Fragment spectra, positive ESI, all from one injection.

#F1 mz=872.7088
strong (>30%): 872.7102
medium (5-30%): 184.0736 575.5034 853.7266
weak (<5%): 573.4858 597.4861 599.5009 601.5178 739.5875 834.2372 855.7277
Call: Ion formula probably C50H99NO8P+. A better scan would help confirm this. RT 9.0 min.

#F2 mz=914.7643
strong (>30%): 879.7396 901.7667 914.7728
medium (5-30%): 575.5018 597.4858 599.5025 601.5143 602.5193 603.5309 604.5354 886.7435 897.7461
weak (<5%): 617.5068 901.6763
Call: Ion formula probably C57H102NO7+. The selected precursor is its M+2 isotope peak. RT 9.0 min.

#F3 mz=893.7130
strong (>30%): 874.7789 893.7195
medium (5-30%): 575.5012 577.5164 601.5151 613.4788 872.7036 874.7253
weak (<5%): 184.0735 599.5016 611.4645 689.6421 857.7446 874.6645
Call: Ion formula probably C55H98NaO7+. This ion alone may not settle the call. RT 9.0 min.

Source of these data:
Sample origin: Rattus norvegicus
Preparation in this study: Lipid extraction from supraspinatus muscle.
Run details: health: rotator cuff tear; setting: left shoulder; time: 60 days after surgery; material: supraspinatus muscle
Project: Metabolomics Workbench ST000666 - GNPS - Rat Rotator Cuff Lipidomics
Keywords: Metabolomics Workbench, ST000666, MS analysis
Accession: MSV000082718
